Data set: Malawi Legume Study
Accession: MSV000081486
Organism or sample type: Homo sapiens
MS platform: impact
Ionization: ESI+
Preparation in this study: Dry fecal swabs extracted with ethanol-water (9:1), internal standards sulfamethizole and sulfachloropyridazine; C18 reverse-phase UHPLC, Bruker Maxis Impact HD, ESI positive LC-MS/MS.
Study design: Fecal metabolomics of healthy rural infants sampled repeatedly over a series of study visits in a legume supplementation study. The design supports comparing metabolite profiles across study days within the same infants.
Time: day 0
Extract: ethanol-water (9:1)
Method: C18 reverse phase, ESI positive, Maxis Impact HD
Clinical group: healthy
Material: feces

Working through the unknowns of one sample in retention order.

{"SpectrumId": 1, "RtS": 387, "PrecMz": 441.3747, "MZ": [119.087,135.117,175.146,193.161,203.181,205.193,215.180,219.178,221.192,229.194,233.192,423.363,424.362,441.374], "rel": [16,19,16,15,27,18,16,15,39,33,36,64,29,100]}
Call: Ion formula C30H49O2+; adduct and structure open. A better scan would help confirm this.

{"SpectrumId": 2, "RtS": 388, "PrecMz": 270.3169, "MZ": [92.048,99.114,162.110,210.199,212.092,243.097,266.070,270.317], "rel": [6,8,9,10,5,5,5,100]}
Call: Tentative composition C18H40N+. A better scan would help confirm this.

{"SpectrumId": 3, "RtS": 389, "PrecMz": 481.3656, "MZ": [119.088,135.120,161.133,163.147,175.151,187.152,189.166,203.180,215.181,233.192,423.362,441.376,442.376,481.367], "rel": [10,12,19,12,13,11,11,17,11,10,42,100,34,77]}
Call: C30H50NaO3+; most likely C30H50O3 as [M+Na]+. No structure assigned.
Peak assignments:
161.133 C12H17+
163.147 C12H19+
203.180 C15H23+
215.181 C16H23+
441.376 C30H49O2+ (loss of HNaO)
481.367 precursor

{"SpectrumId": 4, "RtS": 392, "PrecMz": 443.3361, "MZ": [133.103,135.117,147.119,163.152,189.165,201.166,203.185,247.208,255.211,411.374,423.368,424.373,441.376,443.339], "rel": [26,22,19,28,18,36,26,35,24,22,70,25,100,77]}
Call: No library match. No confident formula. Small ions: 135.117 C10H15+.

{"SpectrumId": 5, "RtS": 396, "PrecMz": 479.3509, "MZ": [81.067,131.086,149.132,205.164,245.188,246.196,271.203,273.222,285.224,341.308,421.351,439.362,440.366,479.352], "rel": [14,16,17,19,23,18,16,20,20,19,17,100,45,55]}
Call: Ion formula C30H48NaO3+; adduct and structure open. This ion alone may not settle the call.
Peak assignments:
131.086 C10H11+
149.132 C11H17+
245.188 C15H26NaO+
271.203 C17H28NaO+
273.222 C19H29O+
285.224 C20H29O+
479.352 precursor

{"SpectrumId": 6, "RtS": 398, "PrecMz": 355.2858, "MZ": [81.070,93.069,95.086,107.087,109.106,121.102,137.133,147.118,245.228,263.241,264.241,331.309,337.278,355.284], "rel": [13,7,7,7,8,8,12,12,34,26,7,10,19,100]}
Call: Probably MG 18:2, C21H38O4, as [M+H]+.

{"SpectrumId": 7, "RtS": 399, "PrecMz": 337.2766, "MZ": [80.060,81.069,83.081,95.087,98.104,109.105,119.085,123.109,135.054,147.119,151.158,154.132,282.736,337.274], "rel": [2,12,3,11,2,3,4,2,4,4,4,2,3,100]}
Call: Ion formula C21H37O3+; adduct and structure open. A better scan would help confirm this.

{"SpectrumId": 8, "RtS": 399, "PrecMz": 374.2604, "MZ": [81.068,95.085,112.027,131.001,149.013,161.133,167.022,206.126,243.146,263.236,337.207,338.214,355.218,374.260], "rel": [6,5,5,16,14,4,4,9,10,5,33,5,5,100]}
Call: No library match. No confident formula. Small ions: 161.133 C12H17+, 95.085 C7H11+.

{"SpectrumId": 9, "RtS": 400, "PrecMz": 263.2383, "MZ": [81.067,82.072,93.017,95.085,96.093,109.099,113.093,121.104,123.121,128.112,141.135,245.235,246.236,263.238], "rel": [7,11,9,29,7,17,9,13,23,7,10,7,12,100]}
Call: Ion formula C18H31O+; adduct and structure open. Possibly formed in the source.

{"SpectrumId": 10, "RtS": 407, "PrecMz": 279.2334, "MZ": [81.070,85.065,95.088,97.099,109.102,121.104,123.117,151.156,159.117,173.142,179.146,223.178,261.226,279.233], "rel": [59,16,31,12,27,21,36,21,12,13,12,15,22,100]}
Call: Ion formula C18H31O2+; adduct and structure open.

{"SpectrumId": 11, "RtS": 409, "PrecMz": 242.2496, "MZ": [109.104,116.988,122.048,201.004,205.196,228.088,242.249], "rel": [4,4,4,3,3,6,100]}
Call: Tentative composition C15H32NO+. A better scan would help confirm this.

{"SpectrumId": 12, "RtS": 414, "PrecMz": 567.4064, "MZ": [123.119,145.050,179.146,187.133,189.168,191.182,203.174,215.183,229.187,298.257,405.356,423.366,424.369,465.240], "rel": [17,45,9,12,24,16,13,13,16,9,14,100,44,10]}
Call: Tentative composition C36H55O5+.
Peak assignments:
145.050 C6H9O4+
187.133 C10H19O3+
423.366 C30H47O+
Ranked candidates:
Bevirimat, C=C(C)C1CCC2(C(=O)O)CCC3(C)C(CCC4C5(C)CCC(OC(=O)CC(C)(C)C(=O)O)C(C)(C)C5CCC43C)C12 as [M+H-H2O]+ 0.10
CC(C)C(O)CCC(C)C1CCC2C3C(OC(=O)c4ccccc4)CC4CC5(CCC4(C)C3CCC12C)OCCO5 as [M+H]+ 0.04
none of these 0.86

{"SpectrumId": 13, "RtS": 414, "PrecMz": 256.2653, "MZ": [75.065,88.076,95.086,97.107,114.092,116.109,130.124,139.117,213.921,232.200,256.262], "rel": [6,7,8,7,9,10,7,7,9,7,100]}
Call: Tentative composition C16H34NO+. A better scan would help confirm this.

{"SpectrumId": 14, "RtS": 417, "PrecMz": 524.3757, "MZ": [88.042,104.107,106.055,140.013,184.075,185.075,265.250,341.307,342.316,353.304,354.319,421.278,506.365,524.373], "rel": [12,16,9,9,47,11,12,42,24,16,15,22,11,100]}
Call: Ion formula C26H55NO7P+; adduct and structure open. A better scan would help confirm this.

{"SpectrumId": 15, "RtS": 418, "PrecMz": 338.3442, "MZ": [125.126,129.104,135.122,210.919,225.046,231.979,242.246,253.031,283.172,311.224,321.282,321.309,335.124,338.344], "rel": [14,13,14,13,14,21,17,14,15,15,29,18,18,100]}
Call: Tentative composition C22H44NO+. A better scan would help confirm this.

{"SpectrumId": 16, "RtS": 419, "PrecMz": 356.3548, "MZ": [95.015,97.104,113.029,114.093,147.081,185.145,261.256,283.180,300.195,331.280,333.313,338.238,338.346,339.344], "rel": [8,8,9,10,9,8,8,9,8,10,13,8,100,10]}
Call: Tentative composition C22H46NO2+.

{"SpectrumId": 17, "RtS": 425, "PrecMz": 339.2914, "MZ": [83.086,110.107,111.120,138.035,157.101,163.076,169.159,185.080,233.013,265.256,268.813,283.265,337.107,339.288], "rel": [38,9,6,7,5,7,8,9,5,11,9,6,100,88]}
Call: Ion formula C21H39O3+; adduct and structure open. A better scan would help confirm this.

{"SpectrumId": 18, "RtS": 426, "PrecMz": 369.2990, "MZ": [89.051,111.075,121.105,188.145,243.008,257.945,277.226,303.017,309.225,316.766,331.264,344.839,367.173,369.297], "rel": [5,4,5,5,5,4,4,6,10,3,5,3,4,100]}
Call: Tentative composition C22H41O4+. A better scan would help confirm this.

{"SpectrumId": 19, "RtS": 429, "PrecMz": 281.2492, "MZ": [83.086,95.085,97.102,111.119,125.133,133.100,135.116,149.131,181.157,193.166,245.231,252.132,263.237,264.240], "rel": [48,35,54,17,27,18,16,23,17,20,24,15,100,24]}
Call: Ion formula C18H33O2+; adduct and structure open. A better scan would help confirm this.
Peak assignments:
83.086 C6H11+
95.085 C7H11+
97.102 C7H13+
125.133 C9H17+
135.116 C10H15+
263.237 C18H31O+ (loss of H2O)

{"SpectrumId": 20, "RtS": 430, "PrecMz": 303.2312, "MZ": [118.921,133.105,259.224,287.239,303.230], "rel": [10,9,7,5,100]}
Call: Tentative composition C20H31O2+.

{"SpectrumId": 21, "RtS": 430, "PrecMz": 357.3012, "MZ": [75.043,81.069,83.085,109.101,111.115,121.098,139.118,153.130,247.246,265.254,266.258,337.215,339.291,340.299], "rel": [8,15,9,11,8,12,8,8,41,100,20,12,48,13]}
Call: Ion formula C21H41O4+; adduct and structure open. A better scan would help confirm this.
Peak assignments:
75.043 C3H7O2+
81.069 C6H9+
83.085 C6H11+
109.101 C8H13+
265.254 C18H33O+ (loss of C3H8O3)
339.291 C21H39O3+ (loss of H2O)

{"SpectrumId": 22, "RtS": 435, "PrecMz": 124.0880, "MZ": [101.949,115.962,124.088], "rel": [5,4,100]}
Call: Tentative composition C6H10N3+. A better scan would help confirm this.

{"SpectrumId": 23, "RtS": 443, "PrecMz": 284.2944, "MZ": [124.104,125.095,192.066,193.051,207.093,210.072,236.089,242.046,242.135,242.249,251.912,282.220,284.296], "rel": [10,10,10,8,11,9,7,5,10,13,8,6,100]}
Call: C18H38NO+; most likely C18H37NO as [M+H]+. No structure assigned.

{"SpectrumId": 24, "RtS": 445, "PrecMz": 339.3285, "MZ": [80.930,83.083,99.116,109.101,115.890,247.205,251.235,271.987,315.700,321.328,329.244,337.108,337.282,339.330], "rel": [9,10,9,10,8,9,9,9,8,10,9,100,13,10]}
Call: Tentative composition C22H43O2+. A better scan would help confirm this.

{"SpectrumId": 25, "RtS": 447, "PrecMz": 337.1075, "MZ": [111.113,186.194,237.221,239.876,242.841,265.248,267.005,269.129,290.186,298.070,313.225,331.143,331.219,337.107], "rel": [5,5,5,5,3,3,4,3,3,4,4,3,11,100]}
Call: Tentative composition C18H18NaO5+. This ion alone may not settle the call.

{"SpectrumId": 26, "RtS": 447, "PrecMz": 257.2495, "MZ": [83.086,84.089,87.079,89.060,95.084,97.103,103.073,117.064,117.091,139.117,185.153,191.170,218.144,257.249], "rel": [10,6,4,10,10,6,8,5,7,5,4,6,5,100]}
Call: Tentative composition C16H33O2+.

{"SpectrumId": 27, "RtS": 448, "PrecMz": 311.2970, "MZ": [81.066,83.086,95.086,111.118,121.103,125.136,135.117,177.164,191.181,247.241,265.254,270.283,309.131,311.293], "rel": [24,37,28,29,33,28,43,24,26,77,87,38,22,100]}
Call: C20H39O2+; most likely C20H38O2 as [M+H]+. No structure assigned.
Peak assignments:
83.086 C6H11+
95.086 C7H11+
111.118 C8H15+
135.117 C10H15+
247.241 C18H31+ (loss of C2H8O2)
265.254 C18H33O+ (loss of C2H6O)
311.293 precursor

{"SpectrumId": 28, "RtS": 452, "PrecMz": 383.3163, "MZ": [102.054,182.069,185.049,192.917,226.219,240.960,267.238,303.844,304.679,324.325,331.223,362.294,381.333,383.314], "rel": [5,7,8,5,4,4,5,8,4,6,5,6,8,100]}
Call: Tentative composition C23H43O4+. A better scan would help confirm this.

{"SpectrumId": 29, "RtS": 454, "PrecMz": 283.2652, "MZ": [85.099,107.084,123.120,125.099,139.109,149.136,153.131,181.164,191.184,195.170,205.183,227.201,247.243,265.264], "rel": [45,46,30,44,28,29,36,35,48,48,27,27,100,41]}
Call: Tentative composition C18H35O2+. Some main peaks are unassigned, so the spectrum may be mixed.
